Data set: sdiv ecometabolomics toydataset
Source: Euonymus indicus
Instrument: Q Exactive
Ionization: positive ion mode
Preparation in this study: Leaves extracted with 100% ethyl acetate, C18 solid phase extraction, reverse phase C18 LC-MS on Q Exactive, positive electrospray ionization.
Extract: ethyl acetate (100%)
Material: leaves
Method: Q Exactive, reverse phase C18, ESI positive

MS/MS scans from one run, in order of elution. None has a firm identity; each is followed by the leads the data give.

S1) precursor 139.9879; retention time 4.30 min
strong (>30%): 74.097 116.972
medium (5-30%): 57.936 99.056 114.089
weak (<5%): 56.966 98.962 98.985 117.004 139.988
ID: Likely inorganic or metal-containing ion. A better scan would help confirm this. Estimated probability 0.78.

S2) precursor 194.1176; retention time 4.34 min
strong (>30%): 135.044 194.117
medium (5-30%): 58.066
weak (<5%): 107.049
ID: [M]+ of C11H16NO2; a weak lead is (4-carboxyphenyl)methyl-trimethylazanium, C[N+](C)(C)Cc1ccc(C(=O)O)cc1 or something close to it. Estimated probability 0.52.
Peak formulas, by exact mass: 194.117: C11H16NO2+ precursor | 135.044: C8H7O2+ loss of C3H9N | 107.049: C7H7O+ loss of C4H9NO | 58.066: C3H8N+
Possible structures for C11H16NO2 [M]+ (probability): (4-carboxyphenyl)methyl-trimethylazanium, C[N+](C)(C)Cc1ccc(C(=O)O)cc1 (0.28) | (3-carboxyphenyl)methyl-trimethylazanium, C[N+](C)(C)Cc1cccc(C(=O)O)c1 (0.06) | something else (0.66)

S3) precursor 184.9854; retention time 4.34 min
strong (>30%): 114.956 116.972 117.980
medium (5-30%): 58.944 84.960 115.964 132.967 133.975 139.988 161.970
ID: Likely inorganic or metal-containing ion. Estimated probability 0.80.

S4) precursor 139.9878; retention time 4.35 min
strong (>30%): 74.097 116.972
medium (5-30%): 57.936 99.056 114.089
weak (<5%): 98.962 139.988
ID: Likely inorganic or metal-containing ion. A better scan would help confirm this. Estimated probability 0.78.

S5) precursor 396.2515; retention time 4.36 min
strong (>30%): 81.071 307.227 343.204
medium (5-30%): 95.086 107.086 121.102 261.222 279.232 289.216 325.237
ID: Best ion formula, uncertain: C25H34NO3+. A better scan would help confirm this. Estimated probability 0.63.
Peak formulas, by exact mass: 307.227: C19H31O3+ loss of C6H3N | 289.216: C19H29O2+ | 261.222: C18H29O+ | 121.102: C9H13+ | 107.086: C8H11+ | 95.086: C7H11+ | 81.071: C6H9+

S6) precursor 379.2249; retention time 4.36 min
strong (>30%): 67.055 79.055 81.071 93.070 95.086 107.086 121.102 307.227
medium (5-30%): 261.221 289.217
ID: Low-mass fragments fit 121.102 C9H13+, 107.086 C8H11+, 95.086 C7H11+, 93.070 C7H9+, 81.071 C6H9+, 79.055 C6H7+. No formula scored well. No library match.

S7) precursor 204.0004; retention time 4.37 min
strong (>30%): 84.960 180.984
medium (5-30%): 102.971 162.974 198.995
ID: Likely inorganic or metal-containing ion. Estimated probability 0.80.

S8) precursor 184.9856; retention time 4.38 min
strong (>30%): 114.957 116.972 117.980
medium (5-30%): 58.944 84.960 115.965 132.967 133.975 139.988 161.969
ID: Likely inorganic or metal-containing ion. Estimated probability 0.80.

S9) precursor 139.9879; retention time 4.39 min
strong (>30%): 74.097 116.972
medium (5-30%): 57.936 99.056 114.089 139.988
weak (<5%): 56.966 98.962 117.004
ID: Likely inorganic or metal-containing ion. A better scan would help confirm this. Estimated probability 0.78.

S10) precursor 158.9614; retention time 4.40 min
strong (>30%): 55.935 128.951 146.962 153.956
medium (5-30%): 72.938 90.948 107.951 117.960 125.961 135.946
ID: Likely inorganic or metal-containing ion. Estimated probability 0.80.

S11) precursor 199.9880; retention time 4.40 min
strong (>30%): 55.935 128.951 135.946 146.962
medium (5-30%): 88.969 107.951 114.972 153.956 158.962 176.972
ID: Likely inorganic or metal-containing ion. Estimated probability 0.80.

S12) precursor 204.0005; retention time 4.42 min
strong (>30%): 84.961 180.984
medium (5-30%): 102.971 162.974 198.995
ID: Likely inorganic or metal-containing ion. Estimated probability 0.80.

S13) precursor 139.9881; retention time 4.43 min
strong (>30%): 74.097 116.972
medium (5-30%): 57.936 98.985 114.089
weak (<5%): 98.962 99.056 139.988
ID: Likely inorganic or metal-containing ion. A better scan would help confirm this. Estimated probability 0.78.

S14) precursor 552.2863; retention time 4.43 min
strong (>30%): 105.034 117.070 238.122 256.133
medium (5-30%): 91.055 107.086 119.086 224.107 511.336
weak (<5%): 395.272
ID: C34H38N3O4+; most likely C34H34N2O4 as [M+NH4]+. No structure assigned.

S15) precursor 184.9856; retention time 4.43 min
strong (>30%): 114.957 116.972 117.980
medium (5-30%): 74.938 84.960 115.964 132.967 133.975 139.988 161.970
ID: Likely inorganic or metal-containing ion. Estimated probability 0.80.

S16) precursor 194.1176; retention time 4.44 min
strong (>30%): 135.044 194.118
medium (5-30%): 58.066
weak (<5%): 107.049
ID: [M]+ of C11H16NO2; a weak lead is (4-carboxyphenyl)methyl-trimethylazanium, C[N+](C)(C)Cc1ccc(C(=O)O)cc1 or something close to it. Estimated probability 0.52.
Peak formulas, by exact mass: 194.118: C11H16NO2+ precursor | 135.044: C8H7O2+ loss of C3H9N | 107.049: C7H7O+ loss of C4H9NO | 58.066: C3H8N+
Possible structures for C11H16NO2 [M]+ (probability): (4-carboxyphenyl)methyl-trimethylazanium, C[N+](C)(C)Cc1ccc(C(=O)O)cc1 (0.28) | (3-carboxyphenyl)methyl-trimethylazanium, C[N+](C)(C)Cc1cccc(C(=O)O)c1 (0.06) | something else (0.66)

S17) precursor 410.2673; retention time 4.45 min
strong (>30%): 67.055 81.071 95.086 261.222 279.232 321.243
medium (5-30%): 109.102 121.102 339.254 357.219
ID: Low-mass fragments fit 121.102 C9H13+, 109.102 C8H13+, 95.086 C7H11+, 81.071 C6H9+. Tentative formulas, best first: C19H41NO6P+, score 0.32. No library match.

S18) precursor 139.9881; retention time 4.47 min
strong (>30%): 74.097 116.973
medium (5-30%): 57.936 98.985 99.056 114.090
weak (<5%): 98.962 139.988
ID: Likely inorganic or metal-containing ion. A better scan would help confirm this. Estimated probability 0.73.

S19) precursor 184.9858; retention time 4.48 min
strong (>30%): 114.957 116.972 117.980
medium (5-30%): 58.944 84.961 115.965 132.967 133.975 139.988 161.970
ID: Likely inorganic or metal-containing ion. Estimated probability 0.80.

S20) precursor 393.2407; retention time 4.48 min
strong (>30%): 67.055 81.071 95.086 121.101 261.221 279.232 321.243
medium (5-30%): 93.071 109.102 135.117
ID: Low-mass fragments fit 135.117 C10H15+, 121.101 C9H13+, 109.102 C8H13+, 95.086 C7H11+, 93.071 C7H9+, 81.071 C6H9+. No formula scored well. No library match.

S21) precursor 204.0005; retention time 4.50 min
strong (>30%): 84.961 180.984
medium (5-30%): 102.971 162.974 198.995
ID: Likely inorganic or metal-containing ion. Estimated probability 0.80.

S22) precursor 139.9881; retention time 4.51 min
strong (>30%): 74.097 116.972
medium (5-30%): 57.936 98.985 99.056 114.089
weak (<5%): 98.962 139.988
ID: Likely inorganic or metal-containing ion. A better scan would help confirm this. Estimated probability 0.78.

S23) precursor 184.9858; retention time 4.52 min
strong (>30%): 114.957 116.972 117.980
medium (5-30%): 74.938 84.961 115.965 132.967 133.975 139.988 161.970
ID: Likely inorganic or metal-containing ion. Estimated probability 0.80.

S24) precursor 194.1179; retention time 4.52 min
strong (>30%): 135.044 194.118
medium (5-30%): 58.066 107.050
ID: C11H16NO2+; most likely C11H16NO2 as [M]+. No structure assigned. Estimated probability 0.88.
Peak formulas, by exact mass: 194.118: C11H16NO2+ precursor | 135.044: C8H7O2+ loss of C3H9N | 107.050: C7H7O+ loss of C4H9NO | 58.066: C3H8N+
Possible structures for C11H16NO2 [M]+ (probability): (4-carboxyphenyl)methyl-trimethylazanium, C[N+](C)(C)Cc1ccc(C(=O)O)cc1 (0.57) | (3-carboxyphenyl)methyl-trimethylazanium, C[N+](C)(C)Cc1cccc(C(=O)O)c1 (0.06) | something else (0.37)

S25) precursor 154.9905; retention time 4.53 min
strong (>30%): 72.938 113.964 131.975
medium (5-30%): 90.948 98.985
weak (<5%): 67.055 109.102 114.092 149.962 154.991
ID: Likely inorganic or metal-containing ion. Estimated probability 0.80.

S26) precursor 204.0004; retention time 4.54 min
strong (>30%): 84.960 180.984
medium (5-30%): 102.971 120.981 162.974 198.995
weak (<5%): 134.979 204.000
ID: Likely inorganic or metal-containing ion. Estimated probability 0.80.

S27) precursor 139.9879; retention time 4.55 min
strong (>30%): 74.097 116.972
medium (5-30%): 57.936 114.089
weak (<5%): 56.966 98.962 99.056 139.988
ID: Likely inorganic or metal-containing ion. A better scan would help confirm this. Estimated probability 0.78.

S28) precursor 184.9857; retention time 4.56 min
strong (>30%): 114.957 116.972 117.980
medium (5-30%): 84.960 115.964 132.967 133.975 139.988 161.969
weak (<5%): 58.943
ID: Likely inorganic or metal-containing ion. Estimated probability 0.80.

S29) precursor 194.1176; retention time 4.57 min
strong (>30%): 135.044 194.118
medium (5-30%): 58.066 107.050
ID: C11H16NO2+; most likely C11H16NO2 as [M]+. No structure assigned. Estimated probability 0.88.
Peak formulas, by exact mass: 194.118: C11H16NO2+ precursor | 135.044: C8H7O2+ loss of C3H9N | 107.050: C7H7O+ loss of C4H9NO | 58.066: C3H8N+
Possible structures for C11H16NO2 [M]+ (probability): (4-carboxyphenyl)methyl-trimethylazanium, C[N+](C)(C)Cc1ccc(C(=O)O)cc1 (0.57) | (3-carboxyphenyl)methyl-trimethylazanium, C[N+](C)(C)Cc1cccc(C(=O)O)c1 (0.06) | something else (0.37)

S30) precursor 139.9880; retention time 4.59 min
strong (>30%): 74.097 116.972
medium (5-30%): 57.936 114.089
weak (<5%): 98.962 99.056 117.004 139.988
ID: Likely inorganic or metal-containing ion. A better scan would help confirm this. Estimated probability 0.78.

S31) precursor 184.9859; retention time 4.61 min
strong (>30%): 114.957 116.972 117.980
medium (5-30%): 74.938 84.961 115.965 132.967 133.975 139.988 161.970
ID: Likely inorganic or metal-containing ion. Estimated probability 0.80.

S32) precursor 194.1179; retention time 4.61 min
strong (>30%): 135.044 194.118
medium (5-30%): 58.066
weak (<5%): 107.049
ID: C11H16NO2+; most likely C11H16NO2 as [M]+. No structure assigned. Estimated probability 0.88.
Peak formulas, by exact mass: 194.118: C11H16NO2+ precursor | 135.044: C8H7O2+ loss of C3H9N | 107.049: C7H7O+ loss of C4H9NO | 58.066: C3H8N+
Possible structures for C11H16NO2 [M]+ (probability): (4-carboxyphenyl)methyl-trimethylazanium, C[N+](C)(C)Cc1ccc(C(=O)O)cc1 (0.57) | (3-carboxyphenyl)methyl-trimethylazanium, C[N+](C)(C)Cc1cccc(C(=O)O)c1 (0.06) | something else (0.37)

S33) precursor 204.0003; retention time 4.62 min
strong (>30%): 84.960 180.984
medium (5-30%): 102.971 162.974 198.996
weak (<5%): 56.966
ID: Likely inorganic or metal-containing ion. Estimated probability 0.80.

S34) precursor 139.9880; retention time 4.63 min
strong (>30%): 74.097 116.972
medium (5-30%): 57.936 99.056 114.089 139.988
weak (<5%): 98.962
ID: Likely inorganic or metal-containing ion. A better scan would help confirm this. Estimated probability 0.78.
